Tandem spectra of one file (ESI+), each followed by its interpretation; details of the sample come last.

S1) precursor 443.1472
84.045:8[C4H6NO+] 86.062:8 86.100:10 169.135:22 183.083:7 189.089:7 227.105:10 233.068:100[C13H10N2NaO+] 234.073:15 248.125:12
-> [2M+Na]+ of C13H10N2O; best candidate, uncertain: Pyocyanin, C[n+]1c2ccccc2nc2c([O-])cccc21. Another ion of the same compound would help confirm this. Confidence 0.69. Observed at 48 s.

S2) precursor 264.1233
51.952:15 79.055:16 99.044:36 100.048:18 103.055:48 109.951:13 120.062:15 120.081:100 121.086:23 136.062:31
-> Likely formula C14H17NO4 ([M+H]+, ion C14H18NO4+). Observed at 227 s.

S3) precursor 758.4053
203.113:23[C7H15N4O3+] 246.122:12 268.161:15[C8H22N5O5+] 316.168:13 344.180:100 345.190:40 387.242:13 471.228:19 588.302:24 589.326:15
-> Likely formula C37H55N7O10 ([M+H]+, ion C37H56N7O10+). A better scan would help confirm this. Confidence 0.74. Observed at 236 s.
Candidates for C37H55N7O10 [M+H]+, with the chance of each: CC(NC(=O)C(N)C(C)C)C(=O)N1CCCC1C(=O)NC(Cc1ccccc1)C(=O)N1CCCC1C(=O)NC(CCC(=O)O)C(=O)NC(C(=O)O)C(C)C (in silico), p=0.16; not listed, p=0.84

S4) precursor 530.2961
120.081:23[C8H10N+] 120.895:15 127.089:48 155.084:28 217.134:24[C13H17N2O+] 229.155:100[C11H21N2O3+] 230.156:20 233.092:21[C12H13N2O3+] 284.137:17 376.215:23
-> Best ion formula, uncertain: C27H40N5O6+. A better scan would help confirm this. Confidence 0.81. Observed at 239 s.
Candidates for C27H39N5O6 [M+H]+, with the chance of each: CCC(C)C(NC(=O)C1CCCN1C(=O)C(Cc1ccccc1)NC(=O)C1CCCN1C(=O)CN)C(=O)O, p=0.10; CC(C)CC(NC(=O)C1CCCN1C(=O)C(Cc1ccccc1)NC(=O)C1CCCN1C(=O)CN)C(=O)O, p=0.05; not listed, p=0.85

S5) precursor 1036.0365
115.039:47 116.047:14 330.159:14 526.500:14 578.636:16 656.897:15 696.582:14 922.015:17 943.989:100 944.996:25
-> Low-mass fragments fit 115.039 C5H7O3+. No confident formula. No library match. Observed at 252 s.

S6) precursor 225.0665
120.046:9 152.052:21 153.047:13 159.068:11 170.060:7[C11H8NO+ loss of C2HNO] 171.055:18[C10H7N2O+ loss of C3H2O] 179.060:100[C12H7N2+ loss of CH2O2] 180.064:15 183.066:8 207.055:11[C13H7N2O+ loss of H2O]
-> [M+H]+ of C13H8N2O2; best candidate, uncertain: phenazine-1-carboxylic acid, O=C(O)c1cccc2nc3ccccc3nc12. Class: Diazanaphthalenes. Confidence 0.61. Observed at 283 s.
Candidates for C13H8N2O2 [M+H]+, with the chance of each: phenazine-1-carboxylic acid, O=C(O)c1cccc2nc3ccccc3nc12, p=0.61; not listed, p=0.39

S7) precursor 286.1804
144.046:6 144.081:6[C10H10N+] 159.069:15 160.077:18[C10H10NO+] 172.076:100[C11H10NO+] 173.080:19 183.070:7 200.071:6[C12H10NO2+ loss of C6H14] 214.085:9[C13H12NO2+ loss of C5H12] 286.179:24[C18H24NO2+ (precursor)]
-> Likely formula C18H23NO2 ([M+H]+, ion C18H24NO2+). Class: Quinolines and derivatives. Confidence 0.85. Observed at 298 s.

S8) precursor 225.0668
102.033:11[C7H4N+] 125.073:15 128.051:9 131.047:14 152.052:12 153.046:12 164.986:10 179.061:100[C12H7N2+ loss of CH2O2] 180.069:11 207.050:9
-> Likely phenazine-1-carboxylic acid, O=C(O)c1cccc2nc3ccccc3nc12 (C13H8N2O2, [M+H]+). Class: Diazanaphthalenes. A better scan would help confirm this. Confidence 0.89. Observed at 315 s.
Candidates for C13H8N2O2 [M+H]+, with the chance of each: phenazine-1-carboxylic acid, O=C(O)c1cccc2nc3ccccc3nc12, p=0.89; not listed, p=0.11

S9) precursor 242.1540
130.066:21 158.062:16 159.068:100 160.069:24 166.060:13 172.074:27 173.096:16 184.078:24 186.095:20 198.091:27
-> Ion formula C16H20NO+; adduct and structure open. A better scan would help confirm this. Observed at 318 s.

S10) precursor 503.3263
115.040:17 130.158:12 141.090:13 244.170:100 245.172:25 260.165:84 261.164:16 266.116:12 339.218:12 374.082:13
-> Low-mass fragments fit 130.158 C8H20N+. No confident formula. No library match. Observed at 331 s.

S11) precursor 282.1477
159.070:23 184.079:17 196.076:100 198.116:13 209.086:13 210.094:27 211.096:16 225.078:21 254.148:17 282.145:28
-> Best ion formula, uncertain: C18H20NO2+. Much of the strong signal is not assigned to this ion. Observed at 358 s.

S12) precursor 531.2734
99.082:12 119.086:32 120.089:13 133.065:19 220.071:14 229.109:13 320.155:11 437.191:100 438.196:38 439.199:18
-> Low-mass fragments fit 119.086 C9H11+. No confident formula. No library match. Observed at 368 s.

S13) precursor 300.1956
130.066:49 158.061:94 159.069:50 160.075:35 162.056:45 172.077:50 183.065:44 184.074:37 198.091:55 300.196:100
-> Formula candidates: C19H26NO2+ (61% of fragment height). The first would be C19H25NO2 as [M+H]+. Under C19H26NO2+: peaks explained: 198.091 C13H12NO+, 184.074 C12H10NO+, 172.077 C11H10NO+, 162.056 C9H8NO2+, 160.075 C10H10NO+, 158.061 C10H8NO+, 130.066 C9H8N+. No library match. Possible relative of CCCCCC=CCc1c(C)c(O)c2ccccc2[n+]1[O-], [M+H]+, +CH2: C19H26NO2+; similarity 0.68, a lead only. Observed at 372 s.

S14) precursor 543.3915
85.035:3 144.061:2 209.092:2 229.206:2 267.213:3 270.184:43[C18H24NO+] 271.187:7 272.201:100[C18H26NO+] 273.205:22 451.466:2
-> Best ion formula, uncertain: C36H51N2O2+. A better scan would help confirm this. Confidence 0.81. Observed at 375 s.

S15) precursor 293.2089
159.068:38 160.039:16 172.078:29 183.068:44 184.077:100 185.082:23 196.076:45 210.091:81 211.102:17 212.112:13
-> No confident formula. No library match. Observed at 399 s.

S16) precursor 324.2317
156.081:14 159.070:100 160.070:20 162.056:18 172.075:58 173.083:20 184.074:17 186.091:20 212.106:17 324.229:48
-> Best ion formula, uncertain: C22H30NO+. Much of the strong signal is not assigned to this ion. Observed at 410 s.

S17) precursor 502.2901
120.967:33 155.010:14 260.157:16 321.280:15[C21H37O2+] 339.290:48 379.282:25[C21H40NaO4+] 441.234:18[C21H39NaO6P+ loss of C2H7NO] 459.246:100[C21H41NaO7P+ loss of C2H5N] 460.248:33 502.291:26[C23H46NNaO7P+ (precursor)]
-> Likely formula C23H46NO7P ([M+Na]+, ion C23H46NNaO7P+). Class: Glycerophospholipids. Confidence 0.98. Observed at 411 s.

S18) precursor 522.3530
86.101:14 104.110:16 109.069:12 149.193:11 183.023:14 184.074:100[C5H15NO4P+] 185.078:11 258.109:18[C8H21NO6P+] 296.296:12[C19H38NO+] 522.360:21[C26H53NO7P+ (precursor)]
-> Best ion formula, uncertain: C26H53NO7P+. Class: Glycerophospholipids. Confidence 0.84. Observed at 413 s.

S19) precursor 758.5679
97.053:13 125.004:10 162.020:10 184.074:100 185.132:9[C14H17+] 202.021:10 324.233:10[C22H30NO+] 343.223:11[C15H36O6P+] 694.548:10[C41H77NO5P+ loss of CH2O2 + H2O] 758.564:12[C42H81NO8P+ (precursor)]
-> Best ion formula, uncertain: C42H81NO8P+. Class: Glycerophospholipids. Confidence 0.84. Observed at 430 s.

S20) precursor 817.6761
101.061:12 128.869:11 154.084:10 158.908:13 184.073:100[C5H15NO4P+] 185.080:25[C9H13O4+] 271.173:10 504.306:18 533.220:12 595.921:12
-> Best ion formula, uncertain: C46H94N2O7P+. A better scan would help confirm this. Confidence 0.72. Observed at 439 s.

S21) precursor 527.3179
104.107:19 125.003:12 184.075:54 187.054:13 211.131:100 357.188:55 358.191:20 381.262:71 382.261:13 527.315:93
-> Precursor loses C6H10O4 to 381.262. Low-mass fragments fit 104.107 C5H14NO+. Often a marker: 104.107 (choline); isomers are possible. No confident formula. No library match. Observed at 444 s.

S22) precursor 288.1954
130.064:10 133.055:15 147.068:18 175.063:100 186.057:17 187.060:14 188.071:13[C11H10NO2+] 202.083:14 286.178:18 288.197:53[C18H26NO2+ (precursor)]
-> Ion formula C18H26NO2+; adduct and structure open. A better scan would help confirm this. Confidence 0.93. Observed at 454 s.

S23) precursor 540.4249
102.093:13 123.118:34[C9H15+] 264.269:8[C18H34N+] 282.274:14 283.263:45[C18H35O2+] 284.264:16 340.320:100[C21H42NO2+] 341.325:33 366.333:15 540.420:18[C31H58NO6+ (precursor)]
-> Likely formula C31H57NO6 ([M+H]+, ion C31H58NO6+). Class: Fatty Acyls. Confidence 0.76. Observed at 471 s.
Candidates for C31H57NO6 [M+H]+, with the chance of each: CCCCCCCCCCCCCCCC(=O)OCCN1C(C)(C)CC(OC(=O)CCC(=O)O)CC1(C)C (in silico), p=0.23; not listed, p=0.77

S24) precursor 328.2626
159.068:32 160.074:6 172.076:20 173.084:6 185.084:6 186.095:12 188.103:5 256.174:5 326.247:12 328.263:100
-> Likely formula C22H33NO ([M+H]+, ion C22H34NO+). Observed at 471 s.

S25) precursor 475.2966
175.014:8[C6H8O4P+] 251.047:100[C12H12O4P+] 252.051:13 253.051:6 307.110:73[C16H20O4P+] 308.114:11 363.171:60[C20H28O4P+] 363.217:9 364.177:14 419.234:6[C24H36O4P+ loss of C4H8]
-> [M+H]+ of C28H43O4P; best candidate, uncertain: bis(2,4-ditert-butylphenyl) hydrogen phosphate, CC(C)(C)c1ccc(OP(=O)(O)Oc2ccc(C(C)(C)C)cc2C(C)(C)C)c(C(C)(C)C)c1. Class: Organic phosphoric acids and derivatives. Confidence 0.67. Observed at 493 s.
Candidates for C28H43O4P [M+H]+, with the chance of each: bis(2,4-ditert-butylphenyl) hydrogen phosphate, CC(C)(C)c1ccc(OP(=O)(O)Oc2ccc(C(C)(C)C)cc2C(C)(C)C)c(C(C)(C)C)c1, p=0.67; not listed, p=0.33

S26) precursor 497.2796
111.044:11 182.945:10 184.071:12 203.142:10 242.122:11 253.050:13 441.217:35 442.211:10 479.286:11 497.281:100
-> Precursor loses C4H8 to 441.217. No confident formula. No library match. Observed at 494 s.

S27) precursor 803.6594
86.101:10 110.081:12 176.999:9 180.910:8 184.074:100[C5H15NO4P+] 363.180:10 363.308:9 368.284:8 519.253:12 683.492:10
-> Best ion formula, uncertain: C45H92N2O7P+. A better scan would help confirm this. Confidence 0.79. Observed at 494 s.

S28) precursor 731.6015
124.997:7[C4HN2O3+] 165.002:7 184.074:100[C5H15NO4P+] 185.080:16 205.101:13[C16H13+] 260.166:10[C16H22NO2+] 315.112:10 591.534:21 633.570:9[C36H78N2O4P+ loss of C5H6O2] 729.434:20
-> Best ion formula, uncertain: C41H84N2O6P+. Class: Sphingolipids. Confidence 0.75. Observed at 495 s.

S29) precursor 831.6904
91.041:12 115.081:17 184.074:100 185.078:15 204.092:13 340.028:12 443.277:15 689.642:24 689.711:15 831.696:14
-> Best ion formula, uncertain: C47H96N2O7P+. A better scan would help confirm this. Observed at 501 s.

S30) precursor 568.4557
102.092:14[C5H12NO+] 123.118:21[C9H15+] 124.118:11 211.918:8 311.294:36[C20H39O2+] 368.351:100[C23H46NO2+] 369.353:13 370.359:12 394.369:8[C25H48NO2+] 568.460:15
-> Likely formula C33H61NO6 ([M+H]+, ion C33H62NO6+). A better scan would help confirm this. Confidence 0.82. Observed at 511 s.
Candidates for C33H61NO6 [M+H]+, with the chance of each: CCCCCCCCCCCCCCCCCC(=O)OCCN1C(C)(C)CC(OC(=O)CCC(=O)O)CC1(C)C (in silico), p=0.18; not listed, p=0.82

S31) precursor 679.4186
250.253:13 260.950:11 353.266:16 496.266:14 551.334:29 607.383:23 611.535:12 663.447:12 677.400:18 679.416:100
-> Best ion formula, uncertain: C39H60NaO8+. Another ion of the same compound would help confirm this. Observed at 511 s.

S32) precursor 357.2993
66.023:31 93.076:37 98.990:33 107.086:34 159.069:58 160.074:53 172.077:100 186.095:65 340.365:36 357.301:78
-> Low-mass fragments fit 107.086 C8H11+. No confident formula. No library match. Observed at 519 s.

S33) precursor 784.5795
86.103:10 136.066:9 146.981:9 161.975:9 184.074:100 185.077:15 271.985:10 549.486:10[C35H65O4+] 666.483:11[C38H69NO6P+] 726.569:9
-> Likely the lipid PC 36:3 (C44H82NO8P, [M+H]+). Confidence 0.75. Observed at 521 s.

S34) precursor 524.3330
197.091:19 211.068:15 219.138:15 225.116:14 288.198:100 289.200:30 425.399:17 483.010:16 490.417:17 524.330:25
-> Formula candidates: C27H46N3O7+ (59% of fragment height). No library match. Observed at 521 s.

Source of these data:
Source given for the study: Homo sapiens
Acquired on: maXis
Preparation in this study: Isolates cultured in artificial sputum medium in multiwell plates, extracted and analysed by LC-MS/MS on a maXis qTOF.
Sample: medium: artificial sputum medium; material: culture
Project: CF Strains ASM Media
Accession: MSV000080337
